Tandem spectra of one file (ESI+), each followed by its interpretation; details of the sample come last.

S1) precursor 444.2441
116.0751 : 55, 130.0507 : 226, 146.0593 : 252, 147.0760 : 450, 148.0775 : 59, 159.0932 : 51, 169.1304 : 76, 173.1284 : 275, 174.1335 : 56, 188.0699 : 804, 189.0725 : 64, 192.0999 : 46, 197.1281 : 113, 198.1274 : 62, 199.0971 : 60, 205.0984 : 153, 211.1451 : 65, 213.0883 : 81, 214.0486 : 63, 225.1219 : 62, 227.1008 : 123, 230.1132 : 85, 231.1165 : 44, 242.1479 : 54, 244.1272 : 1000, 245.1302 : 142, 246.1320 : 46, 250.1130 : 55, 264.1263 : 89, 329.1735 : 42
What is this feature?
Ion formula probably C19H34N5O7+. (p = 0.56). Observed at 1.0 min.
Fragment ions: m/z 130.0507 C5H8NO3+ | m/z 147.0760 C5H11N2O3+ | m/z 159.0932 C10H11N2+ | m/z 173.1284 C8H17N2O2+ | m/z 197.1281 C10H17N2O2+ | m/z 198.1274 C14H16N+ | m/z 205.0984 C11H13N2O2+ | m/z 211.1451 C11H19N2O2+ | m/z 213.0883 C9H13N2O4+ | m/z 230.1132 C9H16N3O4+ | m/z 242.1479 C6H20N5O5+ | m/z 244.1272 C5H18N5O6+ | m/z 250.1130 C7H16N5O5+ | m/z 329.1735 C15H25N2O6+

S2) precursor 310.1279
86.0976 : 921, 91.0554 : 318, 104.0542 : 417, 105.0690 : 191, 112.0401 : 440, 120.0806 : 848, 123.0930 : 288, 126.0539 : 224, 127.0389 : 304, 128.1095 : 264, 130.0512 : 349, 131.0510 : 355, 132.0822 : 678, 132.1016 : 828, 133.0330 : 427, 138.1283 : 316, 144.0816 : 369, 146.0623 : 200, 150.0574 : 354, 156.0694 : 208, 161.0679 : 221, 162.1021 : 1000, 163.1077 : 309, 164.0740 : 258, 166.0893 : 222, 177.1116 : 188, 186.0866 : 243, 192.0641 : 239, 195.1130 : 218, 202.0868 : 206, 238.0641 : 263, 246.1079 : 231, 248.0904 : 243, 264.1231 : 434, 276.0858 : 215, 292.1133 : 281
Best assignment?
Ion formula probably C15H20NO6+. (p = 0.59). Observed at 0.5 min.
Fragment ions: m/z 86.0976 C5H12N+ | m/z 91.0554 C7H7+ | m/z 105.0690 C8H9+ | m/z 112.0401 C5H6NO2+ | m/z 120.0806 C8H10N+ | m/z 126.0539 C6H8NO2+ | m/z 127.0389 C6H7O3+ | m/z 130.0512 C5H8NO3+ | m/z 131.0510 C9H7O+ | m/z 132.0822 C9H10N+ | m/z 132.1016 C6H14NO2+ | m/z 138.1283 C9H16N+ | m/z 144.0816 C10H10N+ | m/z 146.0623 C9H8NO+ | m/z 202.0868 C12H12NO2+ | m/z 248.0904 C13H14NO4+ (loss of C2H6O2) | m/z 264.1231 C14H18NO4+ (loss of CH2O2) | m/z 276.0858 C14H14NO5+ (loss of CH6O)

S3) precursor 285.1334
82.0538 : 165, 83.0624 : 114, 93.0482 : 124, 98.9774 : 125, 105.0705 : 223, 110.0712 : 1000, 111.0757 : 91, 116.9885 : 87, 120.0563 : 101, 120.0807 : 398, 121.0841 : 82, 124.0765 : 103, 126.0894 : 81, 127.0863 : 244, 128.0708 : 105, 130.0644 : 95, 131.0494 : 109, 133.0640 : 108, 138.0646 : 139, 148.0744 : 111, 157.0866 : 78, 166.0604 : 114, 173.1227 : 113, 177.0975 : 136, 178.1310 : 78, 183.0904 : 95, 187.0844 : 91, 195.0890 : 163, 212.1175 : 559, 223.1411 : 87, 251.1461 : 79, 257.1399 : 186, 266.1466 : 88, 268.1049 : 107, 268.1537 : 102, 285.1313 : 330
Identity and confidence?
Tentatively CYCLO(-HIS-PHE), O=C1NC(Cc2cnc[nH]2)C(=O)NC1Cc1ccccc1 or a related isomer (C15H16N4O2, [M+H]+). Class: Carboxylic acids and derivatives. This scan alone may not settle the call. (p = 0.52). Observed at 0.9 min.
Fragment ions: m/z 83.0624 C4H7N2+ | m/z 105.0705 C8H9+ | m/z 110.0712 C5H8N3+ | m/z 120.0563 C6H6N3+ | m/z 120.0807 C8H10N+ | m/z 124.0765 C7H10NO+ | m/z 127.0863 C6H11N2O+ | m/z 128.0708 C6H10NO2+ | m/z 130.0644 C9H8N+ | m/z 131.0494 C9H7O+ | m/z 166.0604 C7H8N3O2+ | m/z 195.0890 C8H11N4O2+ (loss of C7H6) | m/z 212.1175 C13H14N3+ (loss of C2H3NO2) | m/z 257.1399 C14H17N4O+ (loss of CO)
Possible structures for C15H16N4O2 [M+H]+ (probability): 0.52 CYCLO(-HIS-PHE), O=C1NC(Cc2cnc[nH]2)C(=O)NC1Cc1ccccc1 | 0.48 none of these

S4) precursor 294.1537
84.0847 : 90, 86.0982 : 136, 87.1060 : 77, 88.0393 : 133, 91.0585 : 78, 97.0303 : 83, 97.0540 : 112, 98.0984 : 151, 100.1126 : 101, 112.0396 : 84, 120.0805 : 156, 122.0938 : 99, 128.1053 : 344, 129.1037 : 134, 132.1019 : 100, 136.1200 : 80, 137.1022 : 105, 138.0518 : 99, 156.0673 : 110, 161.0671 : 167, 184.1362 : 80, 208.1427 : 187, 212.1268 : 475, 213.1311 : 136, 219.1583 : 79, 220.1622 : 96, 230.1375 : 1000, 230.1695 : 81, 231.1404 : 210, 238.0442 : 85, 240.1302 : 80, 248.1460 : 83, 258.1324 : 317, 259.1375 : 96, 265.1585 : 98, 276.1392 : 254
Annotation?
C12H24NO7+; most likely C12H23NO7 as [M+H]+. No structure assigned. (p = 0.83). Observed at 0.8 min.
Fragment ions: m/z 86.0982 C5H12N+ | m/z 88.0393 C3H6NO2+ | m/z 97.0303 C5H5O2+ | m/z 98.0984 C6H12N+ | m/z 100.1126 C6H14N+ | m/z 112.0396 C5H6NO2+ | m/z 120.0805 C8H10N+ | m/z 132.1019 C6H14NO2+ | m/z 156.0673 C7H10NO3+ | m/z 212.1268 C11H18NO3+ (loss of CH6O4) | m/z 219.1583 C11H23O4+ (loss of CHNO3) | m/z 230.1375 C11H20NO4+ (loss of CH2O2 + H2O) | m/z 258.1324 C12H20NO5+ (loss of 2 H2O)

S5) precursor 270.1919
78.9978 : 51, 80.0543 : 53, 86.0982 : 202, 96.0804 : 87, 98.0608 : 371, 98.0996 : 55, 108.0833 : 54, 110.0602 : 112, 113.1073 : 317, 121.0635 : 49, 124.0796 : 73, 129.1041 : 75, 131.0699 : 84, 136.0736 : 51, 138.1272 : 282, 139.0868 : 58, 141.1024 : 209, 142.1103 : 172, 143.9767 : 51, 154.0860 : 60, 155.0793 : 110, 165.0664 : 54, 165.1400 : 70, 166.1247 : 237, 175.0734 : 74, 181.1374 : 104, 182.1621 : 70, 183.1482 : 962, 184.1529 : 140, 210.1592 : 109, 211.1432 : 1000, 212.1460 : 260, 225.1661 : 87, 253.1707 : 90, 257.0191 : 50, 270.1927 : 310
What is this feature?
Tentatively cyclo(L-Leu-Arg), CC(C)CC1NC(=O)C(CCCNC(=N)N)NC1=O or a related isomer (C12H23N5O2, [M+H]+). Class: Carboxylic acids and derivatives. (p = 0.59). Observed at 0.8 min.
Fragment ions: m/z 86.0982 C5H12N+ | m/z 96.0804 C6H10N+ | m/z 98.0608 C5H8NO+ | m/z 110.0602 C6H8NO+ | m/z 113.1073 C6H13N2+ | m/z 129.1041 C6H13N2O+ | m/z 138.1272 C9H16N+ | m/z 139.0868 C7H11N2O+ | m/z 141.1024 C7H13N2O+ | m/z 142.1103 C5H12N5+ | m/z 154.0860 C8H12NO2+ | m/z 165.1400 C10H17N2+ | m/z 166.1247 C10H16NO+ | m/z 210.1592 C11H20N3O+ (loss of CH4N2O) | m/z 270.1927 precursor
Possible structures for C12H23N5O2 [M+H]+ (probability): 0.59 cyclo(L-Leu-Arg), CC(C)CC1NC(=O)C(CCCNC(=N)N)NC1=O | 0.05 CCC(C)C1NC(=O)C(CCCNC(=N)N)NC1=O (in silico) | 0.36 none of these

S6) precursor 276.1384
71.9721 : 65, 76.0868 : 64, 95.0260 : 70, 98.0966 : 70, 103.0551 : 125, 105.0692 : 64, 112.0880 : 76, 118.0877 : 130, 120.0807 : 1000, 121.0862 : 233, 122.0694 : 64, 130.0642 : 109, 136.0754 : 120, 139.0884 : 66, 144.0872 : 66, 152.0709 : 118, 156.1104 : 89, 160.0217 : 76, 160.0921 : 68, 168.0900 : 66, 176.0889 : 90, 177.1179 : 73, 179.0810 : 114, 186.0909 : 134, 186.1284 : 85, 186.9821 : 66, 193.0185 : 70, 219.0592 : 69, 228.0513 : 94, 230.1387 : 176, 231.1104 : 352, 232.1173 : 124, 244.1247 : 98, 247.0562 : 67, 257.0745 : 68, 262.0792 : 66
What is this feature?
Small ions: 118.0877 C5H12NO2+, 103.0551 C8H7+, 98.0966 C6H12N+, 76.0868 C2H10N3+. No confident formula. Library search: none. Observed at 0.9 min.

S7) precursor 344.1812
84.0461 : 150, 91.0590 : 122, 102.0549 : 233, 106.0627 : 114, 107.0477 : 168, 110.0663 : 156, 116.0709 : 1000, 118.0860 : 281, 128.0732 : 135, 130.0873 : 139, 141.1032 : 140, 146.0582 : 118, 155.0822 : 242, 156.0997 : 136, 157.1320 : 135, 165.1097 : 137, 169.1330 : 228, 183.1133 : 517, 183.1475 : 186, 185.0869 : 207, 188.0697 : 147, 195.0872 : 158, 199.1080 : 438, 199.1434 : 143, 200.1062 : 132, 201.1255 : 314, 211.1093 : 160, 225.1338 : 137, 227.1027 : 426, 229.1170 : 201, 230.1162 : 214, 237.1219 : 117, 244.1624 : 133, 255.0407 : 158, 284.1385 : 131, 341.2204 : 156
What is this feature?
Mass differences fit C8H13NO5 to 141.1032. Small ions: 118.0860 C5H12NO2+, 116.0709 C5H10NO2+, 102.0549 C4H8NO2+, 84.0461 C4H6NO+. Commonly read as 84.0461 (glutamate or glutamine fragment), though other structures fit. Candidate ion formulas, none certain: C15H26N3O6+ (score 0.13, explains 80%). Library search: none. Observed at 1.0 min.

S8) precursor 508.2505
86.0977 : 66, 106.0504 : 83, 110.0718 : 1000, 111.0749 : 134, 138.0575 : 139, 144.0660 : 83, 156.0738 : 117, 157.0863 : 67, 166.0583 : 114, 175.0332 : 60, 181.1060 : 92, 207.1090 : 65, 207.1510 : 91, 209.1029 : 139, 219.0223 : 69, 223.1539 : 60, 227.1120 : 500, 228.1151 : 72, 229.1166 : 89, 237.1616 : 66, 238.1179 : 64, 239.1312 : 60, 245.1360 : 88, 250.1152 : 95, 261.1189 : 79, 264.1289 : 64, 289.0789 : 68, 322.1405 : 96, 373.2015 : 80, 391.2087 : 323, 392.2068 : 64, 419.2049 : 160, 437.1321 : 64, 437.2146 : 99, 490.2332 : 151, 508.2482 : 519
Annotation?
C22H34N7O7+; most likely C22H33N7O7 as [M+H]+. No structure assigned. Class: Polypeptides. This scan alone may not settle the call. (p = 0.82). Observed at 1.1 min.
Fragment ions: m/z 86.0977 C5H12N+ | m/z 106.0504 C3H8NO3+ | m/z 110.0718 C5H8N3+ | m/z 144.0660 C6H10NO3+ | m/z 157.0863 C8H13O3+ | m/z 207.1090 C6H15N4O4+ | m/z 207.1510 C12H19N2O+ | m/z 237.1616 C13H21N2O2+ | m/z 250.1152 C7H16N5O5+ | m/z 264.1289 C8H18N5O5+ | m/z 289.0789 C9H13N4O7+ | m/z 391.2087 C18H27N6O4+ | m/z 419.2049 C19H27N6O5+ (loss of C3H7NO2) | m/z 437.2146 C19H29N6O6+ (loss of C3H5NO) | m/z 508.2482 precursor
Possible structures for C22H33N7O7 [M+H]+ (probability): 0.06 CC(C)CC(NC(=O)CNC(=O)C1CCC(=O)N1)C(=O)NC(Cc1cnc[nH]1)C(=O)NC(C)C(=O)O (in silico) | 0.04 CCC(C)C(NC(=O)CNC(=O)C1CCC(=O)N1)C(=O)NC(Cc1cnc[nH]1)C(=O)NC(C)C(=O)O (in silico) | 0.90 none of these

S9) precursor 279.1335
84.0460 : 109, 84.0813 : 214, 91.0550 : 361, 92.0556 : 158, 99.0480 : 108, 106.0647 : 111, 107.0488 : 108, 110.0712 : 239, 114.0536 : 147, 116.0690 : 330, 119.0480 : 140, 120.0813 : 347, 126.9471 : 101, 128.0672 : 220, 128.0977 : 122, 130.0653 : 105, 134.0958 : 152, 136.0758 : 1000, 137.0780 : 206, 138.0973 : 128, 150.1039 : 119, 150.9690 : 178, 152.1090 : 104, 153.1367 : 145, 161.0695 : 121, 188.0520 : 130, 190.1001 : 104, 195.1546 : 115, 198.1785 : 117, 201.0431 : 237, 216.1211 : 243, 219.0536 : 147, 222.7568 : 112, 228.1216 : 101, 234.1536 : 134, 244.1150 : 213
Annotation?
C14H19N2O4+; most likely C14H18N2O4 as [M+H]+. No structure assigned. Class: Carboxylic acids and derivatives. This scan alone may not settle the call. (p = 0.76). Observed at 0.8 min.
Fragment ions: m/z 84.0460 C4H6NO+ | m/z 84.0813 C5H10N+ | m/z 91.0550 C7H7+ | m/z 106.0647 C7H8N+ | m/z 107.0488 C7H7O+ | m/z 114.0536 C5H8NO2+ | m/z 119.0480 C8H7O+ | m/z 120.0813 C8H10N+ | m/z 130.0653 C9H8N+ | m/z 134.0958 C9H12N+ | m/z 136.0758 C8H10NO+ | m/z 152.1090 C9H14NO+
Possible structures for C14H18N2O4 [M+H]+ (probability): 0.10 tyrosyl-proline, NC(Cc1ccc(O)cc1)C(=O)N1CCCC1C(=O)O | 0.90 none of these

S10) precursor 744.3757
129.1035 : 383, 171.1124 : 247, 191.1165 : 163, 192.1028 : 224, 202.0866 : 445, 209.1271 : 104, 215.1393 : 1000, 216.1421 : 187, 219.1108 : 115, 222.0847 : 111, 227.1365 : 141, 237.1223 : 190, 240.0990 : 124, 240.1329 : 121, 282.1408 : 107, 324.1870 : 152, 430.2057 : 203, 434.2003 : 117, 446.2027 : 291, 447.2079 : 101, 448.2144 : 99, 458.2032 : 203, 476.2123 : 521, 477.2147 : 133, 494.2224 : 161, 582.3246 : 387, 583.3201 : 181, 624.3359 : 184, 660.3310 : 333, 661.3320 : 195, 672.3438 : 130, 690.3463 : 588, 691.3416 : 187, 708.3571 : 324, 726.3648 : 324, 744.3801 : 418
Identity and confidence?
Mass differences fit H2O to 726.3648, 2 H2O to 708.3571, 3 H2O to 690.3463, C6H10O5 to 582.3246. No confident formula. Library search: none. Observed at 0.9 min.

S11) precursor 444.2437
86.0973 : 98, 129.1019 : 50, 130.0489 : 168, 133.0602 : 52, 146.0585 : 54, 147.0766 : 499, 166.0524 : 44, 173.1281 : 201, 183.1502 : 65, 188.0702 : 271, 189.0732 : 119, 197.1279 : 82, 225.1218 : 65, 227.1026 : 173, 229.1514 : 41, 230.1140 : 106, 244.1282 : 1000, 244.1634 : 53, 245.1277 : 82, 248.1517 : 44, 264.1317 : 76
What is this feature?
Ion formula probably C19H34N5O7+. (p = 0.56). Observed at 1.0 min.
Fragment ions: m/z 86.0973 C5H12N+ | m/z 129.1019 C6H13N2O+ | m/z 133.0602 C4H9N2O3+ | m/z 147.0766 C5H11N2O3+ | m/z 173.1281 C8H17N2O2+ | m/z 183.1502 C10H19N2O+ | m/z 188.0702 C11H10NO2+ | m/z 227.1026 C10H15N2O4+ | m/z 230.1140 C9H16N3O4+ | m/z 245.1277 C9H17N4O4+ | m/z 264.1317 C8H18N5O5+

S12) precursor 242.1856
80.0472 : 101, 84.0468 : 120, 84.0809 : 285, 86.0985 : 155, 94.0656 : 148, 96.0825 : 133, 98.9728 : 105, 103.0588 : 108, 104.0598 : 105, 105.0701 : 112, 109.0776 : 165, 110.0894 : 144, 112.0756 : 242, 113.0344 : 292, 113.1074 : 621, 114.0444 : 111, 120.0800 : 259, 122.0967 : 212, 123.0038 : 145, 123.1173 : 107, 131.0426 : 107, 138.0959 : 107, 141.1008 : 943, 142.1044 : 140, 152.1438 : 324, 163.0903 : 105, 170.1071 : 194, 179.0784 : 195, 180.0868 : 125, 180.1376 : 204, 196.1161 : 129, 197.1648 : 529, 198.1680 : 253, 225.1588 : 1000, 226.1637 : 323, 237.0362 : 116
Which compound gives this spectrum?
C12H24N3O2+; most likely C12H23N3O2 as [M+H]+. No structure assigned. (p = 0.81). Observed at 0.7 min.
Fragment ions: m/z 84.0809 C5H10N+ | m/z 86.0985 C5H12N+ | m/z 94.0656 C6H8N+ | m/z 96.0825 C6H10N+ | m/z 105.0701 C8H9+ | m/z 109.0776 C6H9N2+ | m/z 112.0756 C6H10NO+ | m/z 113.0344 C4H5N2O2+ | m/z 113.1074 C6H13N2+ | m/z 120.0800 C8H10N+ | m/z 122.0967 C8H12N+ | m/z 123.1173 C9H15+ | m/z 152.1438 C10H18N+ (loss of C2H6N2O2) | m/z 180.1376 C11H18NO+ (loss of CH6N2O) | m/z 197.1648 C11H21N2O+ (loss of CH3NO) | m/z 225.1588 C12H21N2O2+ (loss of NH3)
Possible structures for C12H23N3O2 [M+H]+ (probability): 0.27 3-(4-aminobutyl)-6-(2-methylpropyl)piperazine-2,5-dione, CC(C)CC1NC(=O)C(CCCCN)NC1=O | 0.08 3-(4-aminobutyl)-6-[(2S)-butan-2-yl]piperazine-2,5-dione, CCC(C)C1NC(=O)C(CCCCN)NC1=O (in silico) | 0.65 none of these

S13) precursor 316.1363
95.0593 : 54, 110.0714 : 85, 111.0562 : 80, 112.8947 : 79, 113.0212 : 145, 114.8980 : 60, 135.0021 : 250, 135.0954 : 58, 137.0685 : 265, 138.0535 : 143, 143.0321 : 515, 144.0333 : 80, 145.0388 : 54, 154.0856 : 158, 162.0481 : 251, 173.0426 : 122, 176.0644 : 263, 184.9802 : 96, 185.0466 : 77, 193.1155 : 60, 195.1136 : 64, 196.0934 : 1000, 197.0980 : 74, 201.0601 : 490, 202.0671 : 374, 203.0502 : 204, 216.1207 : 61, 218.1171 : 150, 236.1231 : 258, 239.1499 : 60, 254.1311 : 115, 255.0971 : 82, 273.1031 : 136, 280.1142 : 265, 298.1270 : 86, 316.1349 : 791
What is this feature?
Ion formula probably C12H23NNaO7+. (p = 0.68). Observed at 0.3 min.
Fragment ions: m/z 113.0212 C3H6NaO3+ | m/z 138.0535 C5H9NNaO2+ | m/z 143.0321 C4H8NaO4+ | m/z 154.0856 C6H13NNaO2+ | m/z 173.0426 C5H10NaO5+ | m/z 196.0934 C8H15NNaO3+ | m/z 202.0671 C6H13NNaO5+ | m/z 216.1207 C8H19NNaO4+ | m/z 239.1499 C10H23O6+ (loss of C2NNaO) | m/z 298.1270 C12H21NNaO6+ (loss of H2O) | m/z 316.1349 precursor

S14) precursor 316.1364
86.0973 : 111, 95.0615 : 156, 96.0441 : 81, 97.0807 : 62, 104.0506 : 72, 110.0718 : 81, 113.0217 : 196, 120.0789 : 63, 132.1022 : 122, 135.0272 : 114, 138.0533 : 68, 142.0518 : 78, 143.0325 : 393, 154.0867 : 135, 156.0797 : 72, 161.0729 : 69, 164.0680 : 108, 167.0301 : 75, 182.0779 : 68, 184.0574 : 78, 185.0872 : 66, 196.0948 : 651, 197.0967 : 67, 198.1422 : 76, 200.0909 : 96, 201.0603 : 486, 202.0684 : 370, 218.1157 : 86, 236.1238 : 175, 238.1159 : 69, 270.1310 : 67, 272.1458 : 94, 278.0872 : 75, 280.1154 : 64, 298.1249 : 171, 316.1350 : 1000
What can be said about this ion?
Tentatively CC(C)CC(NC(C=O)C(O)C(O)C(O)CO)C(=O)O or a related isomer (C12H23NO7, [M+Na]+). This scan alone may not settle the call. (p = 0.59). Observed at 0.3 min.
Fragment ions: m/z 86.0973 C5H12N+ | m/z 104.0506 C7H6N+ | m/z 113.0217 C3H6NaO3+ | m/z 120.0789 C6H11NNa+ | m/z 132.1022 C6H14NO2+ | m/z 138.0533 C5H9NNaO2+ | m/z 142.0518 C6H8NO3+ | m/z 143.0325 C4H8NaO4+ | m/z 154.0867 C8H12NO2+ | m/z 164.0680 C7H11NNaO2+ | m/z 182.0779 C7H13NNaO3+ | m/z 184.0574 C6H11NNaO4+ | m/z 196.0948 C8H15NNaO3+ | m/z 202.0684 C6H13NNaO5+ | m/z 270.1310 C11H21NNaO5+ (loss of CH2O2) | m/z 272.1458 C11H23NNaO5+ (loss of CO2) | m/z 298.1249 C12H21NNaO6+ (loss of H2O) | m/z 316.1350 precursor
Possible structures for C12H23NO7 [M+Na]+ (probability): 0.22 CC(C)CC(NC(C=O)C(O)C(O)C(O)CO)C(=O)O | 0.04 CCC(C)C(NC(C=O)C(O)C(O)C(O)CO)C(=O)O (in silico) | 0.74 none of these

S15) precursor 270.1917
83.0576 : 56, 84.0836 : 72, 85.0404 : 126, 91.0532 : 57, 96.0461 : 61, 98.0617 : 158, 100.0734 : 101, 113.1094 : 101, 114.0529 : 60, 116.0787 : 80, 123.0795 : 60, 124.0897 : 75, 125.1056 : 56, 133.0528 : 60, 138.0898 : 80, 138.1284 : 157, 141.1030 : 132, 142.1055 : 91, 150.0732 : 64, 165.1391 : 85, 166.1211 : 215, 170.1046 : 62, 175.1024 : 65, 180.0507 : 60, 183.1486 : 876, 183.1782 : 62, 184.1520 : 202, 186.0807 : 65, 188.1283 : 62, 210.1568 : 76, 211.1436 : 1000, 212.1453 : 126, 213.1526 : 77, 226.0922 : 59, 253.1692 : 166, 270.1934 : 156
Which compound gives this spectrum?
Ion formula probably C12H24N5O2+. (p = 0.58). Observed at 0.7 min.
Fragment ions: m/z 85.0404 C3H5N2O+ | m/z 91.0532 C7H7+ | m/z 96.0461 C5H6NO+ | m/z 98.0617 C5H8NO+ | m/z 113.1094 C6H13N2+ | m/z 138.1284 C9H16N+ | m/z 141.1030 C7H13N2O+ | m/z 165.1391 C10H17N2+ | m/z 170.1046 C6H12N5O+ | m/z 211.1436 C11H19N2O2+ (loss of CH5N3) | m/z 253.1692 C12H21N4O2+ (loss of NH3) | m/z 270.1934 precursor
Possible structures for C12H23N5O2 [M+H]+ (probability): 0.31 cyclo(L-Leu-Arg), CC(C)CC1NC(=O)C(CCCNC(=N)N)NC1=O | 0.69 none of these

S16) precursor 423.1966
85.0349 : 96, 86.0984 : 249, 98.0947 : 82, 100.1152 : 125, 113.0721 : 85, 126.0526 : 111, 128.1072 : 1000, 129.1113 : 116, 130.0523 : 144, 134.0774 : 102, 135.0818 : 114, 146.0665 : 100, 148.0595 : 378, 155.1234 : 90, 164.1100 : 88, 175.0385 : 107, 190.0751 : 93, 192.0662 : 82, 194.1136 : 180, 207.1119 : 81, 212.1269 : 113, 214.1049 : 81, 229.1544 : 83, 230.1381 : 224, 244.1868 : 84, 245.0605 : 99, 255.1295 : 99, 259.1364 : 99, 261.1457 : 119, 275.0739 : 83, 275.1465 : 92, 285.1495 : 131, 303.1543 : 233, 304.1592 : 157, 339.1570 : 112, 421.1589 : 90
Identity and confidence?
Tentatively N-Fructosyl isoleucylglutamate, CCC(C)C(NCC1(O)OCC(O)C(O)C1O)C(=O)NC(CCC(=O)O)C(=O)O or a related isomer (C17H30N2O10, [M+H]+). (p = 0.58). Observed at 1.1 min.
Fragment ions: m/z 86.0984 C5H12N+ | m/z 113.0721 C5H9N2O+ | m/z 128.1072 C7H14NO+ | m/z 135.0818 C9H11O+ | m/z 148.0595 C5H10NO4+ | m/z 175.0385 C10H7O3+ | m/z 192.0662 C10H10NO3+ | m/z 207.1119 C11H15N2O2+ | m/z 212.1269 C11H18NO3+ | m/z 229.1544 C11H21N2O3+ | m/z 230.1381 C11H20NO4+ | m/z 245.0605 C5H13N2O9+ | m/z 259.1364 C16H19O3+ | m/z 261.1457 C11H21N2O5+ | m/z 275.0739 C6H15N2O10+ | m/z 303.1543 C13H23N2O6+ | m/z 339.1570 C16H23N2O6+ (loss of CH8O4)
Possible structures for C17H30N2O10 [M+H]+ (probability): 0.22 N-Fructosyl isoleucylglutamate, CCC(C)C(NCC1(O)OCC(O)C(O)C1O)C(=O)NC(CCC(=O)O)C(=O)O | 0.03 CCC(C)C(NCC1(O)OCC(O)C(O)C1O)C(=O)NC(CC(=O)O)C(=O)OC (in silico) | 0.03 CCC(C)C(NCC1(O)OCC(O)C(O)C1O)C(=O)NC(CC(=O)OC)C(=O)O (in silico) | 0.72 none of these

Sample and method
Organism: Staphylococcus aureus
Instrument: maxis
Preparation in this study: Untargeted reversed-phase C18 HRLC-MS/MS on a Bruker maxis instrument.
Sample metadata: medium: RPMI
Data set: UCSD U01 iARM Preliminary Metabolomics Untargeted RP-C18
